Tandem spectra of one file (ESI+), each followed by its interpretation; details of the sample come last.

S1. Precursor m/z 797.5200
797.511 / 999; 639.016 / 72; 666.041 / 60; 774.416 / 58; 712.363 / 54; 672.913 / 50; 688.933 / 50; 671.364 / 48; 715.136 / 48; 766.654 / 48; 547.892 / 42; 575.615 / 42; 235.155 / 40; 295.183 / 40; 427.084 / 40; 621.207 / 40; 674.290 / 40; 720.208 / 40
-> Ion formula probably C38H78NaO15+. This ion alone may not settle the call. Retention 9.6 min.

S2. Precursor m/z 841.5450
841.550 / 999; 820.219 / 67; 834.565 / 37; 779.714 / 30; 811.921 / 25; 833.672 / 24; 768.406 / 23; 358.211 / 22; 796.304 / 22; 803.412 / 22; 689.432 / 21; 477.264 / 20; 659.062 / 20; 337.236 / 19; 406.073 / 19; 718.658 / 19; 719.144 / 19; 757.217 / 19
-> Ion formula probably C40H82NaO16+. This ion alone may not settle the call. Retention 9.6 min.

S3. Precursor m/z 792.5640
792.572 / 999 C38H82NO15+ precursor; 133.088 / 359; 133.081 / 165; 177.110 / 164 C8H17O4+; 775.540 / 130 C38H79O15+ loss of NH3; 776.543 / 111 C37H78NO15+ loss of CH4; 273.241 / 102 C16H33O3+; 635.374 / 97; 221.132 / 82 C17H17+; 353.212 / 77 C23H29O3+; 89.057 / 72; 636.381 / 68 C27H58NO15+ loss of C11H24; 135.106 / 57; 221.148 / 54; 776.567 / 54; 775.564 / 47; 265.170 / 46; 537.409 / 39
-> Ion formula probably C38H82NO15+. This scan alone may not settle the call. Retention 9.6 min.

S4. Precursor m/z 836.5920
836.595 / 999 C40H86NO16+ precursor; 819.569 / 195 C40H83O16+ loss of NH3; 177.111 / 101 C8H17O4+; 820.572 / 95; 221.139 / 82 C10H21O5+; 133.084 / 73; 679.425 / 57; 141.165 / 56 C10H21+; 680.420 / 44; 273.243 / 35 C16H33O3+; 309.196 / 34; 820.609 / 31; 89.058 / 25; 265.173 / 20; 89.062 / 20; 179.129 / 19 C8H19O4+; 85.102 / 18 C6H13+; 175.099 / 17
-> Tentatively CCCCCCCCCCOCCOCCOCCOCCOCCOCCOCCOCCOCCOCCOCCOCCOCCOCCOCCO or a related isomer (C40H82O16, [M+NH4]+). Class: Organooxygen compounds. Retention 9.7 min.
Ranked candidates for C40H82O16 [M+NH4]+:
CCCCCCCCCCOCCOCCOCCOCCOCCOCCOCCOCCOCCOCCOCCOCCOCCOCCOCCO 0.68
other 0.32

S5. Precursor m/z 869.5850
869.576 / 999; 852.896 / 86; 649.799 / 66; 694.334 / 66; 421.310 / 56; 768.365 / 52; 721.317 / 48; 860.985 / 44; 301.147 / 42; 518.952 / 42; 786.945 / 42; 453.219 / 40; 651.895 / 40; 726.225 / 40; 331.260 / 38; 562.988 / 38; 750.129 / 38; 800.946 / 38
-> Ion formula probably C42H86NaO16+. This ion alone may not settle the call. Retention 10.6 min.

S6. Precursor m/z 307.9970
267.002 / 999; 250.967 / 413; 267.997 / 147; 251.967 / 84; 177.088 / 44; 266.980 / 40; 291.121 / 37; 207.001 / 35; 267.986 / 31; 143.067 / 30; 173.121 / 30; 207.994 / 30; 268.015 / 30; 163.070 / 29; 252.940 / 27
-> Likely siloxane background ion. Retention 13.7 min.

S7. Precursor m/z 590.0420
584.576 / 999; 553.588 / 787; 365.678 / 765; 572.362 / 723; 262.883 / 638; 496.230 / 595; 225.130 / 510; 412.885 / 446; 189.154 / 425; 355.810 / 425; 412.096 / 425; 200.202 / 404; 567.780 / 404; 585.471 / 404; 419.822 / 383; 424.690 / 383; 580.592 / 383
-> Likely inorganic or metal-containing ion. Retention 14.5 min.

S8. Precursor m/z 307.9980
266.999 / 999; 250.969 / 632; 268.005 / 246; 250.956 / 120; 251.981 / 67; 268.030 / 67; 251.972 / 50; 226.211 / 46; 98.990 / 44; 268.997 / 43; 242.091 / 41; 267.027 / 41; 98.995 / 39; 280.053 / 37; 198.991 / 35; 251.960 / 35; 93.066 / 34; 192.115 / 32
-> Likely siloxane background ion. Retention 15.8 min.

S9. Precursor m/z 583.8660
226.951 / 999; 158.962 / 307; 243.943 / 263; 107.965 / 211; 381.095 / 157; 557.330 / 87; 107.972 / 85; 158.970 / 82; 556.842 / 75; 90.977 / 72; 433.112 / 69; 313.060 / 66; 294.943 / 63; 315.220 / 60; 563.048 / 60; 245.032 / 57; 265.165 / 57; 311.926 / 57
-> Likely inorganic or metal-containing ion. Retention 16.5 min.

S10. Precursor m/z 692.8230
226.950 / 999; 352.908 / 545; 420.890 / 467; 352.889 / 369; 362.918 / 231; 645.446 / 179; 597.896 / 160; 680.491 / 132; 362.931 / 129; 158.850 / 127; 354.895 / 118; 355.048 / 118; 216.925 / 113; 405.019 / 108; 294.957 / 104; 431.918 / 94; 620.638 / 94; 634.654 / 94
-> Likely inorganic or metal-containing ion. Retention 16.5 min.

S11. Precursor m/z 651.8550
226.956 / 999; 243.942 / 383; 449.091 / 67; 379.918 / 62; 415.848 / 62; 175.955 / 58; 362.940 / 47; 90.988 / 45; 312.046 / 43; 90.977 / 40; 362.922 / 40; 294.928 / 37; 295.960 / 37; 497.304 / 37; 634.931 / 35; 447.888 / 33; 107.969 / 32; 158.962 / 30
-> Likely inorganic or metal-containing ion. Retention 16.5 min.

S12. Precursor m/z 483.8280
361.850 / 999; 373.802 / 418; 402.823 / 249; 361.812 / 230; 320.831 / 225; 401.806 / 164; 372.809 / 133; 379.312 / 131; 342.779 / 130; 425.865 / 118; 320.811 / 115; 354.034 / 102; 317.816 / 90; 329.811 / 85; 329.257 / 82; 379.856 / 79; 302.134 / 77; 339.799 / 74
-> Likely inorganic or metal-containing ion. Retention 16.6 min.

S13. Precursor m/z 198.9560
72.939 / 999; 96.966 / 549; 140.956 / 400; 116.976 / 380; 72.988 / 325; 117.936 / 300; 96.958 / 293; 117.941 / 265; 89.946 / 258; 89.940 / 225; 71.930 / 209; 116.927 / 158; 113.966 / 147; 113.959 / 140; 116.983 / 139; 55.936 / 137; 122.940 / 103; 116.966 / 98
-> Likely inorganic or metal-containing ion. Retention 16.7 min.

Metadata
Source given for the study: cover crops
Preparation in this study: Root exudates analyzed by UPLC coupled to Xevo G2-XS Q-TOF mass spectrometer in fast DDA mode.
Material: root exudate
Project: CoverCrop RootExudates LCMS/MS DDA
